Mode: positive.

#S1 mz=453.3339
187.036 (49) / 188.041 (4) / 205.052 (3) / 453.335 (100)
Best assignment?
Ion formula probably C28H46NaO3+. Confidence 0.58. RT 746 s.
Assigned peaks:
- 187.036: C9H8NaO3+
- 453.335: precursor
Candidates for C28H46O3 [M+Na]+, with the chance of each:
- 11% Cc1c(O)cc2c(c1C=O)OC(C)(CCCC(C)CCCC(C)CCCC(C)C)CC2
- 10% Cc1cc(O)c(C=O)c2c1OC(C)(CCCC(C)CCCC(C)CCCC(C)C)CC2
- 6% CC(=O)c1c(O)ccc2c1OC(C)(CCCC(C)CCCC(C)CCCC(C)C)CC2
- 4% CC(=O)c1cc2c(cc1O)OC(C)(CCCC(C)CCCC(C)CCCC(C)C)CC2
- 69% not listed

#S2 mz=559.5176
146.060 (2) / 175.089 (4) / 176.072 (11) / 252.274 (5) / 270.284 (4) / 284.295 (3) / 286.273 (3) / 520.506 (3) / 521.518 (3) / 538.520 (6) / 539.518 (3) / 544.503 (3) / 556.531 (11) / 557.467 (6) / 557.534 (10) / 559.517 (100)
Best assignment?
The ion is C34H68N2NaO2+. This ion alone may not settle the call. RT 762 s.

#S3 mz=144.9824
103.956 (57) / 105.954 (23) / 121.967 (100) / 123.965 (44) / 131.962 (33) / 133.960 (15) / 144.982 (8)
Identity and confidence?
Reads as inorganic or metal-containing ion. Confidence 0.80. RT 767 s.

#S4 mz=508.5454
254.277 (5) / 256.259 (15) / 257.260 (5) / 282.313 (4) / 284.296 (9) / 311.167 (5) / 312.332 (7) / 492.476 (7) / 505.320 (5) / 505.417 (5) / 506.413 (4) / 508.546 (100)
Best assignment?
Ion formula probably C34H70NO+. RT 750 s.

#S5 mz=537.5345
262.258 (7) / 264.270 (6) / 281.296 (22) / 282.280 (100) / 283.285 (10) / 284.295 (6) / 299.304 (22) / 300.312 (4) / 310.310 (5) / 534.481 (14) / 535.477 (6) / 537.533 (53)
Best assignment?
Tentatively N-[2-(hexadecanoylamino)ethyl]hexadecanamide, CCCCCCCCCCCCCCCC(=O)NCCNC(=O)CCCCCCCCCCCCCCC or a related isomer (C34H68N2O2, [M+H]+). Class: Fatty Acyls. Confidence 0.66. RT 761 s.
Assigned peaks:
- 264.270: C18H34N+
- 281.296: C18H37N2+
- 282.280: C18H36NO+
- 284.295: C18H38NO+
- 299.304: C18H39N2O+
- 310.310: C20H40NO+
- 537.533: precursor
Candidates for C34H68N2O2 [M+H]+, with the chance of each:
- 66% N-[2-(hexadecanoylamino)ethyl]hexadecanamide, CCCCCCCCCCCCCCCC(=O)NCCNC(=O)CCCCCCCCCCCCCCC
- 34% not listed

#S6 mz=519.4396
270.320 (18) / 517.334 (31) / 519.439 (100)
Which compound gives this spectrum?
The ion is C31H60NaO4+. This ion alone may not settle the call. RT 783 s.

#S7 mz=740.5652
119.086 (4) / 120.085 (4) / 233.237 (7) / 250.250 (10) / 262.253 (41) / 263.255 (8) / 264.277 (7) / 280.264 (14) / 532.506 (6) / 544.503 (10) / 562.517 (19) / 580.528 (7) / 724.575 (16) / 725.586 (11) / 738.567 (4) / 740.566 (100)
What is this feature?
C42H78NO9+; most likely C42H77NO9 as [M+H]+. No structure assigned. A better scan would help confirm this. Confidence 0.74. RT 735 s.
Assigned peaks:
- 119.086: C9H11+
- 262.253: C18H32N+
- 280.264: C18H34NO+
- 532.506: C35H66NO2+
- 562.517: C36H68NO3+
- 580.528: C36H70NO4+
- 740.566: precursor

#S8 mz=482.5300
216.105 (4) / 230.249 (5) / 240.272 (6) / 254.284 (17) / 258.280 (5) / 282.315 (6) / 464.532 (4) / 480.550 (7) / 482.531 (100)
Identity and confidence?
C32H68NO+; most likely C32H67NO as [M+H]+. No structure assigned. A better scan would help confirm this. Confidence 0.79. RT 759 s.
Assigned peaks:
- 230.249: C14H32NO+
- 254.284: C17H36N+
- 258.280: C16H36NO+
- 282.315: C19H40N+
- 482.531: precursor
Candidates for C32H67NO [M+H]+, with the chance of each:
- 21% N-hexadecylhexadecan-1-amine oxide, CCCCCCCCCCCCCCCC[NH+]([O-])CCCCCCCCCCCCCCCC
- 4% CCCCCCCCCCCCCCCCCC[NH+]([O-])CCCCCCCCCCCCCC (in silico)
- 75% not listed

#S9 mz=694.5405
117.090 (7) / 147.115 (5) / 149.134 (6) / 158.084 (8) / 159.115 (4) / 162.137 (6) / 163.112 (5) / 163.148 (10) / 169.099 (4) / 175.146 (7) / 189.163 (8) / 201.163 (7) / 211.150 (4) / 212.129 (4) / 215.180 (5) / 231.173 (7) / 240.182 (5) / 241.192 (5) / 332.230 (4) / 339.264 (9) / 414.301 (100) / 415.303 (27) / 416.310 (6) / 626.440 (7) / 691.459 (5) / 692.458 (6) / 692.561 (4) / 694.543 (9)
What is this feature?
Ion formula probably C44H72NO5+. Confidence 0.80. RT 750 s.
Assigned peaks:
- 117.090: C6H13O2+
- 163.112: C11H15O+
- 163.148: C12H19+
- 189.163: C14H21+
- 201.163: C15H21+
- 212.129: C11H18NO3+
- 215.180: C16H23+
- 231.173: C16H23O+
- 414.301: C26H40NO3+
- 694.543: precursor

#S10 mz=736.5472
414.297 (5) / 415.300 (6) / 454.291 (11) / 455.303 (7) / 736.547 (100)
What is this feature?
C44H75NNaO6+; most likely C44H75NO6 as [M+Na]+. No structure assigned. Confidence 0.78. RT 780 s.
Assigned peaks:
- 414.297: C24H41NNaO3+
- 415.300: C28H40NaO+
- 454.291: C26H41NNaO4+
- 736.547: precursor
Candidates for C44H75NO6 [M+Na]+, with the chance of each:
- 16% CCCCCCCCC=CCCCCCCCC(=O)OC1CCC2(C)C(CCC3C2CC(O)C2(C)C(C(C)CCC(=O)NCC(=O)O)CCC32)C1 (in silico)
- 3% CCCCCCCCC=CCCCCCCCC(=O)OC1CC2CC(O)CCC2(C)C2CCC3(C)C(C(C)CCC(=O)NCC(=O)O)CCC3C12 (in silico)
- 81% not listed

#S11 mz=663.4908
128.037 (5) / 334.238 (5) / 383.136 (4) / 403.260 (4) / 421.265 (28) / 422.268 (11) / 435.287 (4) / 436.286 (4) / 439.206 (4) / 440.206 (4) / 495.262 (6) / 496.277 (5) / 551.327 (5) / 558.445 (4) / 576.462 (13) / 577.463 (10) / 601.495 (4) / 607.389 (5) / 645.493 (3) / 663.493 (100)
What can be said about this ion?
The ion is C36H68N2NaO7+. A better scan would help confirm this. RT 742 s.

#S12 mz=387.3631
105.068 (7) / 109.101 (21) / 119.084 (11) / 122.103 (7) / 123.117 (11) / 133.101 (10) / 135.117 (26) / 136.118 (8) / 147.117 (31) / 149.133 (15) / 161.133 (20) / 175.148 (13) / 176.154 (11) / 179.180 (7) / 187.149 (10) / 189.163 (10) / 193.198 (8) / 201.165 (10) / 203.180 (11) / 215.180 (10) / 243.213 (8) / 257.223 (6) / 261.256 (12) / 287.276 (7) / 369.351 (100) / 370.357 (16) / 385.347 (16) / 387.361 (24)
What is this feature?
Likely Cholesterol, CC(C)CCCC(C)C1CCC2C3CC=C4CC(O)CCC4(C)C3CCC12C or a close isomer (C27H46O, [M+H]+). Class: Steroids and steroid derivatives. Confidence 0.79. RT 777 s.
Assigned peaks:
- 109.101: C8H13+
- 123.117: C9H15+
- 133.101: C10H13+
- 135.117: C10H15+
- 147.117: C11H15+
- 149.133: C11H17+
- 161.133: C12H17+
- 175.148: C13H19+
- 179.180: C13H23+
- 187.149: C14H19+
- 189.163: C14H21+
- 201.165: C15H21+
- 203.180: C15H23+
- 215.180: C16H23+
- 261.256: C19H33+
- 369.351: C27H45+
- 387.361: precursor
Candidates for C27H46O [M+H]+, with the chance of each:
- 23% Cholesterol, CC(C)CCCC(C)C1CCC2C3CC=C4CC(O)CCC4(C)C3CCC12C
- 7% CC(C)CCCC(C)C1CC2C3CC=C4CC(O)CCC4(C)C3CCC2(C)C1
- 5% CC(C)CCCC(C)C1CCC2C3=CCC4CCCC(O)C4(C)C3CCC21C
- 4% CC(C)CCCC(C)C1CCC2(C)C3=CCC4CC(O)CCC4(C)C3CCC12
- 61% not listed

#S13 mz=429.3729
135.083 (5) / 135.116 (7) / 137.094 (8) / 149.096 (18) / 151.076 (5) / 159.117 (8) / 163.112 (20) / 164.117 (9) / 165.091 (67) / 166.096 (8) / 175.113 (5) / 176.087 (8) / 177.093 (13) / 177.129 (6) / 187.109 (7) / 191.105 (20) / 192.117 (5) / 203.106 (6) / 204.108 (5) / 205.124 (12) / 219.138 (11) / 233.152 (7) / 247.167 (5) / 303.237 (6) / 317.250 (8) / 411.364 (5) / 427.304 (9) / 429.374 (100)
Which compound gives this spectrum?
The ion is C29H49O2+. A better scan would help confirm this. Confidence 0.95. RT 735 s.
Assigned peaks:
- 135.116: C10H15+
- 149.096: C10H13O+
- 151.076: C9H11O2+
- 159.117: C12H15+
- 163.112: C11H15O+
- 165.091: C10H13O2+
- 175.113: C12H15O+
- 203.106: C13H15O2+
- 219.138: C14H19O2+
- 233.152: C15H21O2+
- 411.364: C29H47O+
- 429.374: precursor

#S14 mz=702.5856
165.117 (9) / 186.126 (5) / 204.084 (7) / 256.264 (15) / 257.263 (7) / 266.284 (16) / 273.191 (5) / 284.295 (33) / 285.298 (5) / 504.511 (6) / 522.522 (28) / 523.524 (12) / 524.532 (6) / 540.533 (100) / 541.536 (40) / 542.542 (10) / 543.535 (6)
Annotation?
Tentatively the lipid HexCer 34:0;O2 (C40H79NO8, [M+H]+). Confidence 0.61. RT 750 s.
Assigned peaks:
- 256.264: C16H34NO+
- 266.284: C18H36N+
- 284.295: C18H38NO+
- 504.511: C34H66NO+
- 522.522: C34H68NO2+
- 540.533: C34H70NO3+
- 543.535: C34H71O4+

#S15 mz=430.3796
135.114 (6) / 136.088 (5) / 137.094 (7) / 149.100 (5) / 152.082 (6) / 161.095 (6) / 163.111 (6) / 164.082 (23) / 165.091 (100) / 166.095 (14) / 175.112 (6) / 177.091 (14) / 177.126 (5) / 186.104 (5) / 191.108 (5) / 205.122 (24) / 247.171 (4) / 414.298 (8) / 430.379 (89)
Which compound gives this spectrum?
Ion formula probably C29H49O2+. The selected precursor is its M+1 isotope peak. Confidence 0.65. RT 787 s.

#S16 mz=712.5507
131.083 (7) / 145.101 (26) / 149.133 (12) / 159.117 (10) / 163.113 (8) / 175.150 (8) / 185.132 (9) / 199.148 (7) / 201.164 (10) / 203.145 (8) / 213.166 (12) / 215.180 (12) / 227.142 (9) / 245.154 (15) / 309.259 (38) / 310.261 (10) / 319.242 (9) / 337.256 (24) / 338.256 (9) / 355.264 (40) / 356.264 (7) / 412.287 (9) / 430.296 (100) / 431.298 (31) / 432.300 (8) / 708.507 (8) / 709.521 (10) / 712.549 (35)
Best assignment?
C44H74NO6+; most likely C44H73NO6 as [M+H]+. No structure assigned. Confidence 0.80. RT 756 s.
Assigned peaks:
- 145.101: C11H13+
- 149.133: C11H17+
- 159.117: C12H15+
- 185.132: C14H17+
- 199.148: C15H19+
- 201.164: C15H21+
- 215.180: C16H23+
- 227.142: C16H19O+
- 245.154: C16H21O2+
- 309.259: C23H33+
- 319.242: C24H31+
- 338.256: C16H36NO6+
- 355.264: C24H35O2+
- 412.287: C26H38NO3+
- 430.296: C26H40NO4+
- 712.549: precursor
Candidates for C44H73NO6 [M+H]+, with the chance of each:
- 17% CCCCCCCCC=CCCCCCCCC(=O)OC1CCC2(C)C(CCC3C2CC(=O)C2(C)C(C(C)CCC(=O)NCC(=O)O)CCC32)C1 (in silico)
- 83% not listed

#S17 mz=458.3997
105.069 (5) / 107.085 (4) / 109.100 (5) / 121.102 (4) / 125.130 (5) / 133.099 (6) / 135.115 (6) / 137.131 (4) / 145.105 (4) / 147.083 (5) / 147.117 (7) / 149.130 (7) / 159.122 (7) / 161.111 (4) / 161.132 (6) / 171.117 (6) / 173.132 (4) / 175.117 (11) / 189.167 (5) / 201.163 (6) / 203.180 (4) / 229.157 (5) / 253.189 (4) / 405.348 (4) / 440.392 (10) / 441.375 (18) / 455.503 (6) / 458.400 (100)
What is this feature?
The ion is C30H52NO2+. RT 749 s.

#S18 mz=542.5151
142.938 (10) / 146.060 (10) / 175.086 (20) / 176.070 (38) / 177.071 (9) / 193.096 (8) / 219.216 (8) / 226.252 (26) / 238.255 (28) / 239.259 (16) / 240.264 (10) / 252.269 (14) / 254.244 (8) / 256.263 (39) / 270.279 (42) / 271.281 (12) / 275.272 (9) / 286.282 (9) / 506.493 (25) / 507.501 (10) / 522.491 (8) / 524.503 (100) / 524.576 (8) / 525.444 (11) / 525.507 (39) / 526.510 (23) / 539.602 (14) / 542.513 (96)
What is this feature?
C33H68NO4+; most likely C33H67NO4 as [M+H]+. No structure assigned. Class: Sphingolipids. Confidence 0.90. RT 740 s.
Assigned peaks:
- 226.252: C15H32N+
- 252.269: C17H34N+
- 256.263: C16H34NO+
- 270.279: C17H36NO+
- 275.272: C20H35+
- 506.493: C33H64NO2+
- 524.503: C33H66NO3+
- 542.513: precursor

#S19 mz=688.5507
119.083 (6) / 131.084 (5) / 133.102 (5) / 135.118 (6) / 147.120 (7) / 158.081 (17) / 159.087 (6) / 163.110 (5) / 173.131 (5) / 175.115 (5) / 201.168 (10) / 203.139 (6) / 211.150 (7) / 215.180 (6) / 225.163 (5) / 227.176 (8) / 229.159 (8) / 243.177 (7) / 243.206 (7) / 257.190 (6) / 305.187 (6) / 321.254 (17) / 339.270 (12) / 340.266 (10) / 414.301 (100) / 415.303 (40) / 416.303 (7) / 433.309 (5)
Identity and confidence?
Tentatively CCCCCCCCCCCCCCCC(=O)OC1CCC2(C)C(CCC3C2CC(O)C2(C)C(C(C)CCC(=O)NCC(=O)O)CCC32)C1 or a related isomer (C42H73NO6, [M+H]+). Confidence 0.52. RT 787 s.
Assigned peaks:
- 133.102: C10H13+
- 135.118: C10H15+
- 158.081: C7H12NO3+
- 215.180: C16H23+
- 225.163: C17H21+
- 229.159: C16H21O+
- 257.190: C18H25O+
- 339.270: C24H35O+
- 414.301: C26H40NO3+
Candidates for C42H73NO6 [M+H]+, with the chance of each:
- 25% CCCCCCCCCCCCCCCC(=O)OC1CCC2(C)C(CCC3C2CC(O)C2(C)C(C(C)CCC(=O)NCC(=O)O)CCC32)C1
- 7% CCCCCCCCCCCCCCCC(=O)OC1CC2C(CCC3CC(O)CCC32C)C2CCC(C(C)CCC(=O)NCC(=O)O)C12C (in silico)
- 3% CCCCCCCCCCCCCCCC(=O)OC1CC2CC(O)CCC2(C)C2CCC3(C)C(C(C)CCC(=O)NCC(=O)O)CCC3C12 (in silico)
- 65% not listed

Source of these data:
Species: Homo sapiens
Acquired on: maXis
Study design: Fecal samples from people with cystic fibrosis were profiled by LC-MS for GNPS analysis.
Material: feces
Clinical group: cystic fibrosis
Title: CF Fecal study
